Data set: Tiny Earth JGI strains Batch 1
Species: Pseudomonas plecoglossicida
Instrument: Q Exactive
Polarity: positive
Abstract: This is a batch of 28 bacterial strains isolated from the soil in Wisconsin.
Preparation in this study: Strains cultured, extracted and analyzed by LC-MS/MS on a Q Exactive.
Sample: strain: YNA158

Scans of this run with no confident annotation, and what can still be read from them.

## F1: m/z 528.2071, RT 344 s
70.0660 <999> = C4H8N+ | 112.0876 <57> = C5H10N3+ | 115.0871 <70> = C5H11N2O+ | 157.0976 <196> = C7H13N2O2+ | 167.0281 <61> = C7H7N2OS+ | 183.1497 <38> | 199.1196 <425> = C8H15N4O2+ | 209.0497 <38> | 211.1448 <49> = C11H19N2O2+ | 215.0315 <52> | 224.2183 <42> | 316.1855 <36> | 330.0948 <172> = C13H20N3O3S2+ (loss of C8H14N4O2) | 397.1671 <194> = C16H25N6O4S+ (loss of C5H9NOS) | 481.3900 <37> | 501.2915 <62> | 523.8809 <36> | 528.2073 <813> = precursor
[M+H]+ of C21H33N7O5S2; a weak lead is Pseudotetratide A, CSCCC(NC(=O)c1csc(C2CCCN2C(=O)C(CCCNC(=N)N)NC(C)=O)n1)C(=O)O or something close to it. Class: Carboxylic acids and derivatives.
Chance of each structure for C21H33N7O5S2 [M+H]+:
  Pseudotetratide A, CSCCC(NC(=O)c1csc(C2CCCN2C(=O)C(CCCNC(=N)N)NC(C)=O)n1)C(=O)O, p=42%
  something else, p=58%

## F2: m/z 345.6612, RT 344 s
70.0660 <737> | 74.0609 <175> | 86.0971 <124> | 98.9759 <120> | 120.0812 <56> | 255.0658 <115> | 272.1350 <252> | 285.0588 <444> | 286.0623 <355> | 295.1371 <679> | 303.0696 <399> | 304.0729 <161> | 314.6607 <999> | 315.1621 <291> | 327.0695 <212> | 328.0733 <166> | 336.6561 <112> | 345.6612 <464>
Fragments with one fitting formula: 120.0812 C8H10N+, 86.0971 C5H12N+.

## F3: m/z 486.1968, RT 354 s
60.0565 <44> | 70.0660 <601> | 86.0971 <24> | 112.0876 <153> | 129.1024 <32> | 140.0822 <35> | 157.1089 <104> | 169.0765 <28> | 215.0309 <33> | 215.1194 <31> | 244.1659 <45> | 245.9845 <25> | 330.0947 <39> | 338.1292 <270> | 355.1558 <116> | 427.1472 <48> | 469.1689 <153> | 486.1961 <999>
Fragments with one fitting formula: 157.1089 C6H13N4O+, 140.0822 C6H10N3O+, 129.1024 C6H13N2O+, 112.0876 C5H10N3+.

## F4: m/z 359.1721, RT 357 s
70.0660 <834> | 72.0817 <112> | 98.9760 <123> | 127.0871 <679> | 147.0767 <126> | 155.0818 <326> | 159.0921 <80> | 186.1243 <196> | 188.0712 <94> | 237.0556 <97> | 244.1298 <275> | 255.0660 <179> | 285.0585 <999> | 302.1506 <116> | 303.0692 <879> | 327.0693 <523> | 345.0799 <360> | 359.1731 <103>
Fragments with one fitting formula: 159.0921 C10H11N2+, 155.0818 C7H11N2O2+, 147.0767 C5H11N2O3+, 127.0871 C6H11N2O+.

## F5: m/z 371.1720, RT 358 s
70.0660 <999> = C4H8N+ | 73.0476 <169> | 84.0815 <60> = C5H10N+ | 91.0582 <210> | 132.0812 <189> = C9H10N+ | 144.0812 <386> = C10H10N+ | 167.0820 <126> = C8H11N2O2+ | 171.0922 <185> = C11H11N2+ | 199.0872 <62> = C12H11N2O+ (loss of C7H12N2O3) | 201.1393 <232> = C13H17N2+ (loss of C6H6N2O4) | 229.1341 <129> = C14H17N2O+ (loss of C5H6N2O3) | 257.0927 <82> = C14H13N2O3+ (loss of C5H10N2O) | 257.1291 <143> = C15H17N2O2+ (loss of C4H6N2O2) | 274.1194 <202> = C14H16N3O3+ (loss of C5H7NO) | 285.0100 <220> | 296.1400 <87> = C17H18N3O2+ (loss of C2H5NO2) | 355.0706 <109> | 371.1728 <218> = precursor
Likely formula C19H22N4O4 ([M+H]+, ion C19H23N4O4+).

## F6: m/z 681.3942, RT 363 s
70.0660 <999> = C4H8N+ | 72.0816 <69> = C4H10N+ | 115.0871 <192> = C5H11N2O+ | 147.0767 <47> = C5H11N2O3+ | 183.1498 <186> = C10H19N2O+ | 198.1242 <192> = C9H16N3O2+ | 211.1447 <309> = C11H19N2O2+ | 226.1191 <964> = C10H16N3O3+ | 240.0979 <60> = C10H14N3O4+ | 241.0819 <69> = C10H13N2O5+ | 257.1247 <171> | 258.1096 <155> = C10H16N3O5+ | 292.2019 <44> | 355.1610 <61> | 372.1886 <961> = C15H26N5O6+ | 493.9748 <44> | 570.6649 <46> | 681.3937 <441> = precursor
Ion formula probably C31H53N8O9+. Another ion of the same compound would help confirm this.

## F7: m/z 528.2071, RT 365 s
70.0660 <918> = C4H8N+ | 71.0693 <37> | 84.0815 <39> = C5H10N+ | 86.0972 <52> = C5H12N+ | 95.0609 <47> = C5H7N2+ | 112.0875 <49> = C5H10N3+ | 115.0871 <142> = C5H11N2O+ | 139.0870 <34> | 140.0821 <34> | 157.0977 <203> = C7H13N2O2+ | 167.0280 <94> = C7H7N2OS+ | 199.1195 <375> = C8H15N4O2+ | 213.0335 <34> | 215.0313 <40> | 330.0947 <202> = C13H20N3O3S2+ (loss of C8H14N4O2) | 397.1659 <141> = C16H25N6O4S+ (loss of C5H9NOS) | 501.2917 <34> | 528.2077 <999> = precursor
[M+H]+ of C21H33N7O5S2; a weak lead is Pseudotetratide A, CSCCC(NC(=O)c1csc(C2CCCN2C(=O)C(CCCNC(=N)N)NC(C)=O)n1)C(=O)O or something close to it.
Chance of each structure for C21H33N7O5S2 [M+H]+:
  Pseudotetratide A, CSCCC(NC(=O)c1csc(C2CCCN2C(=O)C(CCCNC(=N)N)NC(C)=O)n1)C(=O)O, p=42%
  something else, p=58%

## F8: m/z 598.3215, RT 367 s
70.0660 <839> = C4H8N+ | 86.0971 <130> = C5H12N+ | 127.0870 <369> = C6H11N2O+ | 155.0818 <558> = C7H11N2O2+ | 167.0820 <125> = C8H11N2O2+ | 184.1086 <75> = C8H14N3O2+ | 212.0405 <35> | 212.1035 <453> = C9H14N3O3+ | 216.0984 <216> = C8H14N3O4+ | 217.0825 <223> = C8H13N2O5+ | 230.1134 <37> | 234.1088 <201> = C8H16N3O5+ | 287.2136 <35> | 296.1243 <39> | 313.1512 <210> | 314.1350 <281> = C13H20N3O6+ | 331.1619 <999> = C13H23N4O6+ | 598.3190 <58> = precursor
Ion formula probably C26H44N7O9+.
